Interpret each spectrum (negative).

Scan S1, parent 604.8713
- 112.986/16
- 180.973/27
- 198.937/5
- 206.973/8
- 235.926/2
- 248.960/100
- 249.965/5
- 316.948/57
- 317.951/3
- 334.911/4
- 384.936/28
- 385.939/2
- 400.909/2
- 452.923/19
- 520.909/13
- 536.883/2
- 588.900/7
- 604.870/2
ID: Reads as inorganic or metal-containing ion. Confidence 0.80.

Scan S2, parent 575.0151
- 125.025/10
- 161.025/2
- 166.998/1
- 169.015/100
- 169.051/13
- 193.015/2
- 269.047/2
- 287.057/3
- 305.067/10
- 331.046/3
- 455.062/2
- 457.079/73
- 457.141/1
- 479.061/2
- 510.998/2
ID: Ranked ion formulas (unconfirmed): C24H17O13P2-, score 0.45. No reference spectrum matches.

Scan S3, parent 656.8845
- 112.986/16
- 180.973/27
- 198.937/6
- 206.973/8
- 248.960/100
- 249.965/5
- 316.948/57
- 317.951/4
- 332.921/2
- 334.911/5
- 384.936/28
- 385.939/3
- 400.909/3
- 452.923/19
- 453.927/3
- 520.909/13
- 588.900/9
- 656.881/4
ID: Reads as inorganic or metal-containing ion. Confidence 0.80.

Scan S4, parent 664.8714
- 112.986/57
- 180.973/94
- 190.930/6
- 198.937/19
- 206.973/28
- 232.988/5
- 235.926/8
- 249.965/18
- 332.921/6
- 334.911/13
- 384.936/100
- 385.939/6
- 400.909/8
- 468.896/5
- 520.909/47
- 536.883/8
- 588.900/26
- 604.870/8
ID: Reads as inorganic or metal-containing ion. Confidence 0.65.

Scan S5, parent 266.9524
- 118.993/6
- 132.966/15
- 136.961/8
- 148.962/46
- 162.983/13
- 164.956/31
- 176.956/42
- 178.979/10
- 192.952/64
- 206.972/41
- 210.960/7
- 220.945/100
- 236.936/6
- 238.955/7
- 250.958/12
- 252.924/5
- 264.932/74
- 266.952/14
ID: Reads as inorganic or metal-containing ion. Confidence 0.65.

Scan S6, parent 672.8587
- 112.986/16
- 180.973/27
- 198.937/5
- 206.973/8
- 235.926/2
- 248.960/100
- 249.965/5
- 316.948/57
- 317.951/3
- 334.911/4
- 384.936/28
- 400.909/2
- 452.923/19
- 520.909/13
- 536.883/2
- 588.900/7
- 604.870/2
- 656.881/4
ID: Reads as inorganic or metal-containing ion. Confidence 0.80.

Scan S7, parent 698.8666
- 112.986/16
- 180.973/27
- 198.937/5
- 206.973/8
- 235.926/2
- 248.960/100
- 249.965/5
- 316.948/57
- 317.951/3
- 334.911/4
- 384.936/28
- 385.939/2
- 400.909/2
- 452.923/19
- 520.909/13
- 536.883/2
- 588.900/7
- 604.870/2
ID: Reads as inorganic or metal-containing ion. Confidence 0.80.

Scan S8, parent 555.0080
- 125.025/10
- 161.024/2
- 169.014/100 [C7H5O5-]
- 193.015/1
- 269.045/1
- 287.056/2
- 305.067/7
- 331.046/2
- 455.062/2
- 457.078/65
- 457.140/1
- 479.060/2
- 510.997/2
ID: Ion formula probably C21H15O16S-. Confidence 0.81.

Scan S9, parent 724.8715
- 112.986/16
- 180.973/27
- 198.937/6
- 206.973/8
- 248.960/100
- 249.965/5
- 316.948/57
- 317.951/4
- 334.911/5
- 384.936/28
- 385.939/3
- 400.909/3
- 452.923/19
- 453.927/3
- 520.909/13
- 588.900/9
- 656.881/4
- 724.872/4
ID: Reads as salt cluster ion (C11H7O18F6Na8-). Confidence 0.88.

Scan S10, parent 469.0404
- 125.025/10
- 161.025/2
- 169.015/100 [C7H5O5-]
- 169.051/5
- 170.018/6
- 193.015/2
- 269.047/2
- 287.057/2
- 305.068/8
- 331.047/2
- 455.062/2
- 457.079/79
- 457.141/2
ID: Ion formula probably C22H13O12-. Confidence 0.51.

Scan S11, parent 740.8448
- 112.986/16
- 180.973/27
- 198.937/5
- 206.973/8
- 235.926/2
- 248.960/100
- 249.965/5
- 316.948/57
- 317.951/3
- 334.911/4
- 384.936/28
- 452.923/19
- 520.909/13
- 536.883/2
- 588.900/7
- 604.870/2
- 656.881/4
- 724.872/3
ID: Reads as salt cluster ion (C11H11O22Na9K-). Confidence 0.82.

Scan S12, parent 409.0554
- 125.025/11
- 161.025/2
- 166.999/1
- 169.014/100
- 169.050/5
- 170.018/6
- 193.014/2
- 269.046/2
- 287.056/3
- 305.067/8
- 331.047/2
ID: Ranked ion formulas (unconfirmed): C13H17N2O11S-, score 0.60; C21H13O9-, score 0.37. The first would be C13H18N2O11S as [M-H]-. If C13H17N2O11S-: fragment formulas: 169.050 C8H9O4-, 169.014 C7H5O5-. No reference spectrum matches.

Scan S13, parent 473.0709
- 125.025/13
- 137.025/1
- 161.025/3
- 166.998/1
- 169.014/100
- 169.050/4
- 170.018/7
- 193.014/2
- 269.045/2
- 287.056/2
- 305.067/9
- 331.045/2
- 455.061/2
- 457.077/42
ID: Ranked ion formulas (unconfirmed): C17H17N2O14-, score 0.10. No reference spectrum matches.

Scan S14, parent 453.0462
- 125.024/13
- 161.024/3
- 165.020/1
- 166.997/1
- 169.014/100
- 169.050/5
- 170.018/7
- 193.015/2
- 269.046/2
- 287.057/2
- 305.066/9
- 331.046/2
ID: Ranked ion formulas (unconfirmed): C23H14FO7S-, score 0.11. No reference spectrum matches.

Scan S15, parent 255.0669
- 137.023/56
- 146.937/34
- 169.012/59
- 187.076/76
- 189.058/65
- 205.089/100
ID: Ion formula C15H11O4-; adduct and structure open. Some main peaks are unassigned, so the spectrum may be mixed.

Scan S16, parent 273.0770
- 169.016/62 [C7H5O5-]
- 187.076/63 [C12H11O2- (loss of C3H2O3)]
- 189.052/75
- 205.088/44
- 229.084/35
- 273.078/100 [C15H13O5- precursor]
ID: Likely formula C15H14O5 ([M-H]-, ion C15H13O5-). Confidence 0.91.
Ranked candidates for C15H14O5 [M-H]-: 2-(2,6-dihydroxyphenyl)-3,4-dihydro-2H-chromene-5,7-diol, Oc1cc(O)c2c(c1)OC(c1c(O)cccc1O)CC2, p=28%; Afzelechin, Oc1ccc(C2Oc3cc(O)cc(O)c3CC2O)cc1, p=12%; 2-(3,5-dihydroxyphenyl)-3,4-dihydro-2H-chromene-5,7-diol, Oc1cc(O)cc(C2CCc3c(O)cc(O)cc3O2)c1, p=9%; Luteoliflavan, Oc1cc(O)c2c(c1)OC(c1ccc(O)c(O)c1)CC2, p=9%; not listed, p=42%

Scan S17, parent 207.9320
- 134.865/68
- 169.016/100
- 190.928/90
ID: Reads as inorganic or metal-containing ion. Confidence 0.80.

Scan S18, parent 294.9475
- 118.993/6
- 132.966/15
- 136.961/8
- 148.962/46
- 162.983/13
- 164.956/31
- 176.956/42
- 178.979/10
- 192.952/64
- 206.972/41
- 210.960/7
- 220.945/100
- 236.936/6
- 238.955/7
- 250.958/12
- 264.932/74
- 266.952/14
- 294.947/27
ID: Reads as inorganic or metal-containing ion. Confidence 0.65.

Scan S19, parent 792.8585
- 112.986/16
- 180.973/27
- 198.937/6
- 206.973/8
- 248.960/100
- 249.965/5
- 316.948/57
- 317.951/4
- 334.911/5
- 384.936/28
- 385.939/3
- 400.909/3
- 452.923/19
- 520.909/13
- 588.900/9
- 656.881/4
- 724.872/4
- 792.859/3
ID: Reads as salt cluster ion (C12H8O20F6Na9-). Confidence 0.64.

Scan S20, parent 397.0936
- 125.025/12
- 137.025/3
- 151.040/2
- 159.046/2
- 169.014/97 [C7H5O5-]
- 169.050/5 [C8H9O4-]
- 170.017/7
- 187.041/2
- 193.014/5 [C9H5O5-]
- 203.072/4 [C12H11O3-]
- 205.051/3
- 245.081/8 [C14H13O4-]
- 253.051/2
- 271.061/9 [C15H11O5-]
- 289.072/100 [C15H13O6-]
- 289.120/3
- 303.051/4
- 331.045/4 [C16H11O8- (loss of C5H6)]
ID: Likely formula C21H18O8 ([M-H]-, ion C21H17O8-). Confidence 0.72.

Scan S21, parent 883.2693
- 125.025/5
- 137.025/1
- 169.014/41 [C7H5O5-]
- 169.050/2
- 170.017/3
- 193.014/2
- 203.072/2
- 205.051/1
- 245.081/3
- 271.061/4
- 289.072/42 [C15H13O6-]
- 289.120/1
- 303.051/2
- 331.045/2
- 441.082/100 [C22H17O10-]
- 441.145/2
- 463.065/2
ID: Ion formula probably C43H47O20-. Confidence 0.51.

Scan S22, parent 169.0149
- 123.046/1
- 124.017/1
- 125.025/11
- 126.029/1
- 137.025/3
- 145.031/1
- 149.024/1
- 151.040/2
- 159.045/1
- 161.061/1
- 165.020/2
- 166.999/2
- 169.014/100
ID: Likely formula C7H6O5 ([M-H]-, ion C7H5O5-).

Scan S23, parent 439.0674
- 125.025/11
- 137.025/3
- 159.045/2
- 166.999/2
- 169.014/96 [C7H5O5-]
- 169.050/5
- 170.018/6
- 187.040/2
- 193.014/4
- 203.072/4
- 205.051/3
- 245.082/8
- 253.051/2
- 271.062/9 [C15H11O5-]
- 289.072/100
- 289.120/3
- 303.052/4
- 331.047/4
ID: Ion formula probably C22H15O10-. Confidence 0.86.

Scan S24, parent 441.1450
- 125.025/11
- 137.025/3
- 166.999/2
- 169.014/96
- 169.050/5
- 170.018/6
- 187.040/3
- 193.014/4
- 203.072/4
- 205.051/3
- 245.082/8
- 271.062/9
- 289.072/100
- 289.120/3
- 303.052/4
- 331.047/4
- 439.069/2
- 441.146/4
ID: Ranked ion formulas (unconfirmed): C18H25N4O7S-, score 0.34. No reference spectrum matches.

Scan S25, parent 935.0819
- 125.025/4
- 137.025/1
- 169.014/39 [C7H5O5-]
- 169.050/5 [C8H9O4-]
- 170.018/3
- 193.014/2
- 203.072/2
- 205.051/1
- 245.082/3
- 271.062/4
- 289.072/40 [C15H13O6-]
- 289.120/1
- 303.052/1
- 331.047/2
- 441.083/100 [C22H17O10-]
- 441.146/2
- 463.066/2
- 883.172/13
ID: Ion formula probably C41H27O26-. Confidence 0.51.
